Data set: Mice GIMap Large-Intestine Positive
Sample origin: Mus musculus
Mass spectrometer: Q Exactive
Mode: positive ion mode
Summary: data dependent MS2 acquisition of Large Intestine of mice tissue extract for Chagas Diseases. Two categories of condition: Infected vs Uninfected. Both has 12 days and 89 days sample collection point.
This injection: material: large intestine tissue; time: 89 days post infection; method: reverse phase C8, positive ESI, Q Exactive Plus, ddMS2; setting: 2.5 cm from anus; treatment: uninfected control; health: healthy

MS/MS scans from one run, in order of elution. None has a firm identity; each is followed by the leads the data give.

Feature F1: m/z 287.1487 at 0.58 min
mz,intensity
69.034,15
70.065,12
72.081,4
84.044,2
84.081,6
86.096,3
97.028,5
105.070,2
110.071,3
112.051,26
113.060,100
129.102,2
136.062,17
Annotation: Low-mass fragments fit 136.062 C5H6N5+, 113.060 C6H9O2+, 112.051 C4H6N3O+, 97.028 C5H5O2+, 84.081 C5H10N+, 70.065 C4H8N+, 69.034 C4H5O+. Often a marker: 136.062 (protonated adenine); isomers are possible. Formula: undetermined. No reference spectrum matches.

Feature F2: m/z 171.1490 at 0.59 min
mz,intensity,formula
55.018,7,C3H3O+
55.055,55,C4H7+
57.034,7,C3H5O+
67.054,10,C5H7+
69.070,25,C5H9+
70.065,9,C4H8N+
72.044,100,C3H6NO+ (C6H13N lost)
72.081,22,C4H10N+ (C5H9NO lost)
79.054,17,C6H7+ (C3H12N2O lost)
81.070,11,C6H9+ (C3H10N2O lost)
83.049,10,C5H7O+ (C4H12N2 lost)
83.086,35,C6H11+ (C3H8N2O lost)
84.044,10,C4H6NO+ (C5H13N lost)
86.096,28,C5H12N+ (C4H7NO lost)
89.071,81,C3H9N2O+ (C6H10 lost)
93.070,12,C7H9+ (C2H10N2O lost)
95.086,7,C7H11+ (C2H8N2O lost)
97.065,10,C6H9O+ (C3H10N2 lost)
97.101,15,C7H13+ (C2H6N2O lost)
100.076,8,C5H10NO+ (C4H9N lost)
107.085,17,C8H11+ (CH8N2O lost)
111.044,8,
111.081,7,C7H11O+ (C2H8N2 lost)
116.966,7,
125.096,14,C8H13O+ (CH6N2 lost)
126.055,7,
143.118,9,C7H15N2O+ (C2H4 lost)
171.149,97,C9H19N2O+ (precursor)
Annotation: Likely formula C9H18N2O ([M+H]+, ion C9H19N2O+). (p = 0.87).
Structure candidates for C9H18N2O [M+H]+, most likely first: 3-Cyclohexyl-1,1-dimethylurea, CN(C)C(=O)NC1CCCCC1 (22%) | none of these (78%)

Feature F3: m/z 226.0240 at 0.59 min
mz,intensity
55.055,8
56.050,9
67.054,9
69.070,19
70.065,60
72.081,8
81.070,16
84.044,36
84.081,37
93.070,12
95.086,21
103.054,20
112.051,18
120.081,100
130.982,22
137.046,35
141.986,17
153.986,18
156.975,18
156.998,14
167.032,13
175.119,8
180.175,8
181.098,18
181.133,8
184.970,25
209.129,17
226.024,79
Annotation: Low-mass fragments fit 137.046 C5H5N4O+, 112.051 C4H6N3O+. Formula: undetermined. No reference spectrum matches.

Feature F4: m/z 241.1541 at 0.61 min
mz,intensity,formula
55.055,3,C4H7+
57.070,3,C4H9+
58.065,15,C3H8N+
67.054,3,C5H7+
69.070,4,C5H9+
70.065,4,C4H8N+
72.081,1,C4H10N+
74.024,3,C2H4NO2+
79.054,1,C6H7+
81.070,3,C6H9+
83.086,2,C6H11+
84.044,4,C4H6NO+
84.081,10,C5H10N+
93.070,2,C7H9+
95.085,3,C7H11+
98.096,2,C6H12N+
107.085,1,C8H11+
109.101,2,C8H13+
110.071,1,
120.011,3,
121.101,1,C9H13+
128.107,4,C7H14NO+
144.102,1,C7H14NO2+ (C5H7NO lost)
151.983,2,
167.003,2,
185.013,2,
196.096,5,C10H14NO3+ (C2H7N lost)
241.155,100,C12H21N2O3+ (precursor)
Annotation: Tentative composition C12H21N2O3+. (p = 0.54)

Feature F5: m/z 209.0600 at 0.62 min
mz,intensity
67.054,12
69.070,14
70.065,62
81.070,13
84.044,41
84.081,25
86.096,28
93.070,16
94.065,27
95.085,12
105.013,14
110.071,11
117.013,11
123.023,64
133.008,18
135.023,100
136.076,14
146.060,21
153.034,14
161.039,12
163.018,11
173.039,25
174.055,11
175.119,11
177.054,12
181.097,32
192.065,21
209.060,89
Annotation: Losses from the precursor: 2 H2O to 173.039, C2H6O to 163.018. Low-mass fragments fit 136.076 C8H10NO+, 94.065 C6H8N+, 86.096 C5H12N+, 84.081 C5H10N+, 84.044 C4H6NO+, 70.065 C4H8N+, 69.070 C5H9+, 67.054 C5H7+. Often a marker: 86.096 (leucine or isoleucine immonium), 84.081 (lysine or pipecolate immonium), 84.044 (glutamate or glutamine fragment); isomers are possible. Formula: undetermined. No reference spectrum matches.

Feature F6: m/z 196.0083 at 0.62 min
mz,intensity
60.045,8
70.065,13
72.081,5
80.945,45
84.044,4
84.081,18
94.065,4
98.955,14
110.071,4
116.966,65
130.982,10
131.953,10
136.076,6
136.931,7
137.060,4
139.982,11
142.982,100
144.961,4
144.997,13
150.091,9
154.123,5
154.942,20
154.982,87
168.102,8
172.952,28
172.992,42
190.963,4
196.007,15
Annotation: Reads as inorganic or metal-containing ion. (p = 0.80)

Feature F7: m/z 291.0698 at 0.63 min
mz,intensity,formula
70.065,3,
120.081,23,C8H10N+
159.028,100,C5H4N4NaO+
166.086,12,C9H12NO2+
291.070,18,C10H12N4NaO5+ (precursor)
Annotation: Likely Inosine, O=c1nc[nH]c2c1ncn2C1OC(CO)C(O)C1O (C10H12N4O5, [M+Na]+). Class: Purine nucleosides. (p = 0.84).
Structure candidates for C10H12N4O5 [M+Na]+, most likely first: Inosine, O=c1nc[nH]c2c1ncn2C1OC(CO)C(O)C1O (84%) | none of these (16%)

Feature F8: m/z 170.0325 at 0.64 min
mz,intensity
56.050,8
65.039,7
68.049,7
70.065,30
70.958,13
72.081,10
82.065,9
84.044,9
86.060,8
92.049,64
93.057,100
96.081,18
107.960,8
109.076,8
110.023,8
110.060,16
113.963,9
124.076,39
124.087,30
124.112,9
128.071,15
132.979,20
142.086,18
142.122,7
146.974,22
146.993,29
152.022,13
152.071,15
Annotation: Ion formula C4H9KN3O2+; adduct and structure open. This ion alone may not settle the call.

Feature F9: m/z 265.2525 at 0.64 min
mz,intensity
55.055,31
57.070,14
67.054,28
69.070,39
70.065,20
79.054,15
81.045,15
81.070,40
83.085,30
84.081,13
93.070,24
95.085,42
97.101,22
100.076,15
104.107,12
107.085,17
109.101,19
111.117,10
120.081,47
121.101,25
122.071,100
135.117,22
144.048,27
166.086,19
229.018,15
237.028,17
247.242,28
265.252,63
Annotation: Losses from the precursor: H2O to 247.242. Low-mass fragments fit 135.117 C10H15+, 121.101 C9H13+, 111.117 C8H15+, 109.101 C8H13+, 107.085 C8H11+, 97.101 C7H13+, 95.085 C7H11+, 93.070 C7H9+, 83.085 C6H11+, 81.070 C6H9+, 79.054 C6H7+, 69.070 C5H9+, 67.054 C5H7+, 57.070 C4H9+, 55.055 C4H7+. Formula: undetermined. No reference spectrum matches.

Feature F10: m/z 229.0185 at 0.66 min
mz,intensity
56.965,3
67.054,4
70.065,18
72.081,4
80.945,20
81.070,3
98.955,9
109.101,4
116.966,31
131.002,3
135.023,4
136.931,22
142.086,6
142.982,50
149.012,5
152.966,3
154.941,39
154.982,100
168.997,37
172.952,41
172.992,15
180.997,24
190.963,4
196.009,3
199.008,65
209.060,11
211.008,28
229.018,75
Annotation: Losses from the precursor: H2O to 211.008, CH2O to 199.008, C2H4O2 to 168.997. Formula: undetermined. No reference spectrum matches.

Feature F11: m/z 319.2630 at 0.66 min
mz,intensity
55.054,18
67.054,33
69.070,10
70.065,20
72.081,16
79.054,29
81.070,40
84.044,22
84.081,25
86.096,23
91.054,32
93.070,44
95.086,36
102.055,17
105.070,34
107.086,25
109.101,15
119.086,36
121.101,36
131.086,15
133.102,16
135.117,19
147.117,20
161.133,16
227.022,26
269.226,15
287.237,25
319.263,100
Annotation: Losses from the precursor: CH4O to 287.237. Low-mass fragments fit 161.133 C12H17+, 147.117 C11H15+, 135.117 C10H15+, 133.102 C10H13+, 131.086 C10H11+, 121.101 C9H13+, 119.086 C9H11+, 109.101 C8H13+, 107.086 C8H11+, 105.070 C8H9+, 102.055 C4H8NO2+, 95.086 C7H11+, 93.070 C7H9+, 91.054 C7H7+, 86.096 C5H12N+, 84.081 C5H10N+, 84.044 C4H6NO+, 81.070 C6H9+, 79.054 C6H7+, 72.081 C4H10N+, 70.065 C4H8N+, 69.070 C5H9+, 67.054 C5H7+, 55.054 C4H7+. Often a marker: 91.054 (benzyl or tropylium), 86.096 (leucine or isoleucine immonium), 84.081 (lysine or pipecolate immonium); isomers are possible. Formula: undetermined. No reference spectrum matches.

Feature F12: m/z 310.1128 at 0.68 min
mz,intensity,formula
56.050,7,C3H6N+
60.045,21,C2H6NO+
68.050,10,C4H6N+
70.065,100,C4H8N+
84.044,18,C4H6NO+
84.081,24,C5H10N+
86.096,10,C5H12N+
98.060,19,C5H8NO+
112.039,12,C5H6NO2+
116.071,15,C5H10NO2+
120.081,9,C8H10N+
121.028,50,C7H5O2+
122.060,7,C7H8NO+
126.055,15,C6H8NO2+
130.050,9,C5H8NO3+
136.076,11,C8H10NO+
150.055,9,C8H8NO2+
151.039,10,C8H7O3+
167.034,21,C8H7O4+
179.034,10,C9H7O4+
195.112,8,
196.061,7,C9H10NO4+
197.045,21,C9H9O5+
213.123,41,
214.071,9,C9H12NO5+ (C2H8O4 lost)
232.083,9,
274.092,50,C11H16NO7+ (2 H2O lost)
292.103,12,C11H18NO8+ (H2O lost)
Annotation: [M+H]+ of C11H19NO9; probably N-acetylneuraminate, CC(=O)NC1C(O)CC(O)(C(=O)O)OC1C(O)C(O)CO or a near isomer. Class: Organooxygen compounds. (p = 0.87).
Structure candidates for C11H19NO9 [M+H]+, most likely first: N-acetylneuraminate, CC(=O)NC1C(O)CC(O)(C(=O)O)OC1C(O)C(O)CO (47%) | Aceneuramic acid, CC(=O)NC(C(O)CC(=O)C(=O)O)C(O)C(O)C(O)CO (9%) | CC(=O)NC(C(O)C(O)CO)C1OC(O)(C(=O)O)CC1O (5%) | none of these (39%)

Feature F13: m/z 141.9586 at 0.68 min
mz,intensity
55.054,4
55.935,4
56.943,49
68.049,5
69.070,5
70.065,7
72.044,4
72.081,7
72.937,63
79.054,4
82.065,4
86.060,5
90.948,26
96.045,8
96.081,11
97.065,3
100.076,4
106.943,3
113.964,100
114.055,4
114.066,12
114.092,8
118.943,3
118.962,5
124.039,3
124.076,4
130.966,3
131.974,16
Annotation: Reads as inorganic or metal-containing ion. (p = 0.80)

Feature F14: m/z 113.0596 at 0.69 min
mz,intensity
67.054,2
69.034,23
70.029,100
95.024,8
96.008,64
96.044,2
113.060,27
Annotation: Likely formula C6H8O2 ([M+H]+, ion C6H9O2+).

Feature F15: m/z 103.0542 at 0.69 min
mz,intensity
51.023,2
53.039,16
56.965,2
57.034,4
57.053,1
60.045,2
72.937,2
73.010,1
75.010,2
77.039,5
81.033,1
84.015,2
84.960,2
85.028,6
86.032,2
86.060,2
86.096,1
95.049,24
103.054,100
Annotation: Ion formula C8H7+; adduct and structure open. A better scan would help confirm this.
